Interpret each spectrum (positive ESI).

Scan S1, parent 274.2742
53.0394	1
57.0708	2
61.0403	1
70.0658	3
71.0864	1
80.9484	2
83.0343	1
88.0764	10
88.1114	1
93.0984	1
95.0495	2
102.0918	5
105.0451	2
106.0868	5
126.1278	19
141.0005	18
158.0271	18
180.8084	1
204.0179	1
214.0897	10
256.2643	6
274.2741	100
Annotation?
Ion formula C16H36NO2+; adduct and structure open. RT 2.5 min.

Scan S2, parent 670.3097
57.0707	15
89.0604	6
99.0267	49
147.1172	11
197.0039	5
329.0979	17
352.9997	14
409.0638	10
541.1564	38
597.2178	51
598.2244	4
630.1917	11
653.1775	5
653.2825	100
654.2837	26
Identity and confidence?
Low-mass fragments fit 147.1172 C11H15+, 89.0604 C4H9O2+, 57.0707 C4H9+. RT 2.5 min.

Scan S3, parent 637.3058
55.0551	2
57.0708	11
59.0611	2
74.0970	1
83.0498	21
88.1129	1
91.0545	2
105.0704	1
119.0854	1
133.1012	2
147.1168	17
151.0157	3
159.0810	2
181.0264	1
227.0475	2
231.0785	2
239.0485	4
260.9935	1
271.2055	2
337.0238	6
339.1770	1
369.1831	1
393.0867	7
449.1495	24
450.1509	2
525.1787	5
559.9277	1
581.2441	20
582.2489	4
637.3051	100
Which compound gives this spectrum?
Best ion formula, uncertain: C33H51O8P2+. Estimated probability 0.76. RT 2.6 min.
Peak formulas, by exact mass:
55.0551 = C4H7+
57.0708 = C4H9+
83.0498 = C5H7O+
91.0545 = C7H7+
105.0704 = C8H9+
119.0854 = C9H11+
133.1012 = C10H13+
147.1168 = C11H15+
151.0157 = C4H8O4P+
159.0810 = C11H11O+
181.0264 = C5H10O5P+
227.0475 = C10H12O4P+
231.0785 = C10H16O4P+
260.9935 = C5H11O8P2+
271.2055 = C19H27O+
339.1770 = C25H23O+
369.1831 = C19H30O5P+
393.0867 = C15H23O8P2+
449.1495 = C19H31O8P2+
581.2441 = C29H43O8P2+ loss of C4H8
637.3051 = C33H51O8P2+ (precursor)

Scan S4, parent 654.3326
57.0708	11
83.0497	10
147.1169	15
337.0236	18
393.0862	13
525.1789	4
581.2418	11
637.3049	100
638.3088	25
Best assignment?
Tentatively CC(C)(C)c1ccc(OP2(=O)OCC3(CO2)COP(=O)(Oc2ccc(C(C)(C)C)cc2C(C)(C)C)OC3)c(C(C)(C)C)c1 (C33H50O8P2, [M+NH4]+). Estimated probability 0.63. RT 2.6 min.
Possible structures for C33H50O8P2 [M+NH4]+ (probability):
CC(C)(C)c1ccc(OP2(=O)OCC3(CO2)COP(=O)(Oc2ccc(C(C)(C)C)cc2C(C)(C)C)OC3)c(C(C)(C)C)c1, p=0.63
something else, p=0.37
Peak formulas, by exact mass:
57.0708 = C4H9+
83.0497 = C5H7O+
147.1169 = C11H15+
393.0862 = C15H23O8P2+
525.1789 = C25H35O8P2+
581.2418 = C29H43O8P2+ loss of C4H11N
637.3049 = C33H51O8P2+ loss of NH3

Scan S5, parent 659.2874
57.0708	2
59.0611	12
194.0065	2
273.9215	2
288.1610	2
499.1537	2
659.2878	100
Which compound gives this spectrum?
Best ion formula, uncertain: C33H50NaO8P2+. Another ion of the same compound would help confirm this. RT 2.6 min.

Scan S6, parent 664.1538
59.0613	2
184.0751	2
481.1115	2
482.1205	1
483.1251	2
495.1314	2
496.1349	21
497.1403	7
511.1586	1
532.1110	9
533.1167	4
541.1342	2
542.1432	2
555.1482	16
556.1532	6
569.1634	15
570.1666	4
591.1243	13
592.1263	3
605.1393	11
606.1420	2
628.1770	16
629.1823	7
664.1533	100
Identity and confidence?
Losses from the precursor: HCl to 628.1770, C5H8O4 to 532.1110. Low-mass fragments fit 59.0613 C2H7N2+. RT 2.6 min.

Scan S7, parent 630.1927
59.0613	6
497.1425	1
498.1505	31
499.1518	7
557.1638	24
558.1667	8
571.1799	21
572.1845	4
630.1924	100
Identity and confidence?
Losses from the precursor: C5H8O4 to 498.1505. Low-mass fragments fit 59.0613 C2H7N2+. RT 2.6 min.

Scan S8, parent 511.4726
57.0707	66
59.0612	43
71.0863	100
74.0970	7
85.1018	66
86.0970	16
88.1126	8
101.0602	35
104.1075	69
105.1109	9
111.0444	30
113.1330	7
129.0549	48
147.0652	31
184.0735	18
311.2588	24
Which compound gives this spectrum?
Low-mass fragments fit 113.1330 C8H17+, 104.1075 C5H14NO+, 88.1126 C5H14N+, 86.0970 C5H12N+, 85.1018 C6H13+, 74.0970 C4H12N+, 71.0863 C5H11+, 59.0612 C2H7N2+, 57.0707 C4H9+. Commonly read as 104.1075 (choline), though other structures fit. RT 2.7 min.

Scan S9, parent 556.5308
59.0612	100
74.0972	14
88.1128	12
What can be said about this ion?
Low-mass fragments fit 88.1128 C5H14N+, 74.0972 C4H12N+, 59.0612 C2H7N2+. RT 2.7 min.

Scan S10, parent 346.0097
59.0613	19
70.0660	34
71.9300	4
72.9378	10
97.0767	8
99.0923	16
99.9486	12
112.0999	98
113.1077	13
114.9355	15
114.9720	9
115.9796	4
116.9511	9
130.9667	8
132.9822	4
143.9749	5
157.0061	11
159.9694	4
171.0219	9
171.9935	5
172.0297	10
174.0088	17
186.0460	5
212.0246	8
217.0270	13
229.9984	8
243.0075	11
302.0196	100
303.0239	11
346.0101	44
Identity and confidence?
Probably not a sample metabolite as such: iron adduct ion, FeC10H14N2O8+. Estimated probability 0.56. RT 2.7 min.

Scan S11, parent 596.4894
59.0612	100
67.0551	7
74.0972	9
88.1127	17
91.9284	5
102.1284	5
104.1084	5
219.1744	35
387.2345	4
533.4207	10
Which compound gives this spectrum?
Low-mass fragments fit 88.1127 C5H14N+, 74.0972 C4H12N+, 67.0551 C5H7+, 59.0612 C2H7N2+. RT 2.7 min.

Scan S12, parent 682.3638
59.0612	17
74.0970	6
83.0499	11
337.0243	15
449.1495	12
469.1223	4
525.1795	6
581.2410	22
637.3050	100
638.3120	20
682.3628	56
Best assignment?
Low-mass fragments fit 83.0499 C5H7O+, 74.0970 C4H12N+, 59.0612 C2H7N2+. RT 2.7 min.

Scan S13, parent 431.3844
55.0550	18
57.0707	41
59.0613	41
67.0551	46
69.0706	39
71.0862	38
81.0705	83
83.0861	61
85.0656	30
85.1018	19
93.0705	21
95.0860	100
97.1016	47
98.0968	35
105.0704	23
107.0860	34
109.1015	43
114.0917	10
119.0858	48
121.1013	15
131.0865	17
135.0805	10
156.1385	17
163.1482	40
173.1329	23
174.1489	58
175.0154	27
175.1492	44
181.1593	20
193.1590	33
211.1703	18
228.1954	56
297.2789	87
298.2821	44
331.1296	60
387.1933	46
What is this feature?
Low-mass fragments fit 173.1329 C13H17+, 163.1482 C12H19+, 131.0865 C10H11+, 121.1013 C9H13+, 119.0858 C9H11+, 109.1015 C8H13+, 107.0860 C8H11+, 105.0704 C8H9+, 98.0968 C6H12N+, 97.1016 C7H13+, 95.0860 C7H11+, 93.0705 C7H9+, 85.1018 C6H13+, 85.0656 C5H9O+, 83.0861 C6H11+, 81.0705 C6H9+, 71.0862 C5H11+, 69.0706 C5H9+, 67.0551 C5H7+, 59.0613 C2H7N2+, 57.0707 C4H9+, 55.0550 C4H7+. Formula candidates: C24H51N2O4+ 0.47. RT 2.7 min.

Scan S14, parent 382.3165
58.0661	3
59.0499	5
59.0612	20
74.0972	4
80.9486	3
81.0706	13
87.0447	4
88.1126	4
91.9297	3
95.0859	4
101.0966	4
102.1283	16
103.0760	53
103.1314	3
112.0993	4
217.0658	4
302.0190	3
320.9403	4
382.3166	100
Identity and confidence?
Low-mass fragments fit 102.1283 C6H16N+, 95.0859 C7H11+, 88.1126 C5H14N+, 87.0447 C4H7O2+, 81.0706 C6H9+, 74.0972 C4H12N+, 59.0612 C2H7N2+, 59.0499 C3H7O+, 58.0661 C3H8N+. Formula candidates: C20H40N5O2+ 0.18. RT 2.7 min.

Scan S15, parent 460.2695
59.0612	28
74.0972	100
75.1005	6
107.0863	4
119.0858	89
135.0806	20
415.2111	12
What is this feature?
Low-mass fragments fit 119.0858 C9H11+, 74.0972 C4H12N+, 59.0612 C2H7N2+. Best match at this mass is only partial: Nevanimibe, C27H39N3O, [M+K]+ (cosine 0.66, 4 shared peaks). RT 2.7 min.

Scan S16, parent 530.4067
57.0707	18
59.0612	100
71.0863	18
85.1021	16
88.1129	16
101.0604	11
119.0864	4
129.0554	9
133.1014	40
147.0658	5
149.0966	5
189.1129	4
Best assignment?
Low-mass fragments fit 133.1014 C10H13+, 88.1129 C5H14N+, 85.1021 C6H13+, 71.0863 C5H11+, 59.0612 C2H7N2+, 57.0707 C4H9+. RT 2.7 min.

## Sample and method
Sample origin: Homo sapiens
Run details: extract: chloroform/methanol (2:1); material: plasma
Dataset: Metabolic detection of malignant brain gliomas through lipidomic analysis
Tags: Malignant brain gliomas, Lipidomics
MassIVE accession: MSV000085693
